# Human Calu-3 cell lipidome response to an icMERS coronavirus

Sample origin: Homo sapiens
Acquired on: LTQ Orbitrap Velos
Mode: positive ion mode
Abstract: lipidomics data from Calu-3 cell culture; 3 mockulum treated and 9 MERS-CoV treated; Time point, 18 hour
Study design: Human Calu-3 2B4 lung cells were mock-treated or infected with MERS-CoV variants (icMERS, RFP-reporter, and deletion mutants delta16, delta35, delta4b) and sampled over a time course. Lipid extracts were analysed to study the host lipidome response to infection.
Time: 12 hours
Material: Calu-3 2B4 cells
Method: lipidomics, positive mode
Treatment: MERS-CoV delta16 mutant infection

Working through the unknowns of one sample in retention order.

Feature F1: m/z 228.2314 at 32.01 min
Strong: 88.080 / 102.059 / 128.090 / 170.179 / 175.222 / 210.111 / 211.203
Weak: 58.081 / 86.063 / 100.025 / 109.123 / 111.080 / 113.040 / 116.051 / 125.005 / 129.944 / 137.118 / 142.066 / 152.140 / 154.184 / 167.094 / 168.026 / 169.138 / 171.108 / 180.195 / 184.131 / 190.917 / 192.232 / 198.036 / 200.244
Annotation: Ion formula probably C14H30NO+. Much of the strong signal is not assigned to this ion.

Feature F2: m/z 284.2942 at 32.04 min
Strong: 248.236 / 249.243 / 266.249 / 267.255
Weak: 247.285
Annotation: Composition C18H38NO+; not identified further. A better scan would help confirm this. Much of the strong signal is not assigned to this ion.

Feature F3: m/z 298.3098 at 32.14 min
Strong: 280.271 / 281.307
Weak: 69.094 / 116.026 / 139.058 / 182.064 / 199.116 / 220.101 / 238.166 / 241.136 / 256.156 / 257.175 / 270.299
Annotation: Ion formula probably C19H40NO+. A better scan would help confirm this.

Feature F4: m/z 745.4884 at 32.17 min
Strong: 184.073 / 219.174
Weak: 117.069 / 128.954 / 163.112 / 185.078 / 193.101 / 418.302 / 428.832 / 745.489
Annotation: Small ions: 163.112 C11H15O+, 117.069 C9H9+. Formula: undetermined. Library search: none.

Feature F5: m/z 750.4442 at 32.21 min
Strong: 314.114 / 532.333 / 533.363 [C35H49O4+]
Weak: 315.048 / 370.240 [C26H30N2+•] / 588.410 / 732.582
Annotation: C44H61N3NaO6+; most likely C44H61N3O6 as [M+Na]+. No structure assigned. A better scan would help confirm this.
Chance of each structure for C44H61N3O6 [M+Na]+: CC(C)(C)c1cc(Cn2c(=O)n(Cc3cc(C(C)(C)C)c(O)c(C(C)(C)C)c3)c(=O)n(Cc3cc(C(C)(C)C)c(O)c(C(C)(C)C)c3)c2=O)ccc1O, p=0.17 | something else, p=0.83

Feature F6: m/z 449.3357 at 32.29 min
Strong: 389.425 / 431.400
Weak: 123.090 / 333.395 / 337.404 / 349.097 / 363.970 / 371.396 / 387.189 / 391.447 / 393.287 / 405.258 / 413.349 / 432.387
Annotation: Ion formula probably C26H45N2O4+. A better scan would help confirm this. Much of the strong signal is not assigned to this ion.

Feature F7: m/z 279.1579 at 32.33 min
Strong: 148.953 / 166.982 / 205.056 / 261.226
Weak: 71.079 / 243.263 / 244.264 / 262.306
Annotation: Ion formula probably C16H23O4+. Much of the strong signal is not assigned to this ion.

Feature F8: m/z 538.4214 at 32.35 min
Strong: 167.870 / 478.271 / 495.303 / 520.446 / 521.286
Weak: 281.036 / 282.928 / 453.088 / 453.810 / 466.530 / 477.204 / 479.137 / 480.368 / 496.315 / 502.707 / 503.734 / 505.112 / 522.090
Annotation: Composition C28H61NO6P+; not identified further. A better scan would help confirm this.

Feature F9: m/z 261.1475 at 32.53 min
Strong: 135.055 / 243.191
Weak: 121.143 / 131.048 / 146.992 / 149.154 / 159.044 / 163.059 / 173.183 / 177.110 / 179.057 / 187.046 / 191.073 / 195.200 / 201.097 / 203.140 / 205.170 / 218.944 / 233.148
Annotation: Ion formula probably C16H21O3+. A better scan would help confirm this. Much of the strong signal is not assigned to this ion.

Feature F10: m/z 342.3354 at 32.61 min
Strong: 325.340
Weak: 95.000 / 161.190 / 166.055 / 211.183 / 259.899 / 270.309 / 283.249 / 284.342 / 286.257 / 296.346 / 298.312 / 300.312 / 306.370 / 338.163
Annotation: Ion formula probably C21H44NO2+. Much of the strong signal is not assigned to this ion.

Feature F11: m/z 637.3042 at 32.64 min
Strong: 337.023 [C11H15O8P2+] / 393.086 [C15H23O8P2+] / 525.179 [C25H35O8P2+] / 581.242 [C29H43O8P2+ (loss of C4H8)]
Weak: 147.117 [C11H15+] / 239.046 [C11H12O4P+] / 469.116 [C21H27O8P2+] / 637.302 [C33H51O8P2+ (precursor)]
Annotation: Ion formula probably C33H51O8P2+.
Chance of each structure for C33H50O8P2 [M+H]+: CC(C)(C)c1ccc(OP2(=O)OCC3(CO2)COP(=O)(Oc2ccc(C(C)(C)C)cc2C(C)(C)C)OC3)c(C(C)(C)C)c1, p=0.28 | something else, p=0.72

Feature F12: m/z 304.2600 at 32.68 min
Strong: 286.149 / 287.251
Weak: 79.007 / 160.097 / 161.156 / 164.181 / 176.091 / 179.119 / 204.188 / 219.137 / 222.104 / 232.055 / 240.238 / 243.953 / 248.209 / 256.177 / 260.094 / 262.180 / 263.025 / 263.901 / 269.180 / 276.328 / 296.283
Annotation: Composition C18H35NNaO+; not identified further. Another ion of the same compound would help confirm this. Much of the strong signal is not assigned to this ion.

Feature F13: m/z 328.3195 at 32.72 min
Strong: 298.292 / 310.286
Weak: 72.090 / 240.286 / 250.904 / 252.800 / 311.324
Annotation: Ion formula probably C20H42NO2+. A better scan would help confirm this. Much of the strong signal is not assigned to this ion.

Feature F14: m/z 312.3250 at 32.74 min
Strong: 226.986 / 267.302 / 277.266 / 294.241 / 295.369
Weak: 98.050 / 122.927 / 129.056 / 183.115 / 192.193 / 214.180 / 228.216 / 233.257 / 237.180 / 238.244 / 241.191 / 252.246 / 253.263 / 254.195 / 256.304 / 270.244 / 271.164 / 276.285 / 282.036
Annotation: Ion formula probably C20H42NO+. A better scan would help confirm this.

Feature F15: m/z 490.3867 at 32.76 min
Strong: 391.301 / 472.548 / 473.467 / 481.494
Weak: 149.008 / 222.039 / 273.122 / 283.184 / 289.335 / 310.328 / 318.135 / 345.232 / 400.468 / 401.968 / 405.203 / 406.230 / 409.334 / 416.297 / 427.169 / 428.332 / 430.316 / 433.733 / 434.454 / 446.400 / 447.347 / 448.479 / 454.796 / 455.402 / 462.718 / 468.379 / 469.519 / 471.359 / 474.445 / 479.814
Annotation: Ion formula probably C30H52NO4+. Much of the strong signal is not assigned to this ion.

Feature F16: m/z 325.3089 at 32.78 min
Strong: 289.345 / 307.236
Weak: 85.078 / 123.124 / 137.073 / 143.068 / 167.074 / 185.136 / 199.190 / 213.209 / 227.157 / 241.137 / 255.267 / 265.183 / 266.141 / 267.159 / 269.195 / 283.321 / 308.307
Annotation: Ion formula probably C21H41O2+. A better scan would help confirm this. Much of the strong signal is not assigned to this ion.
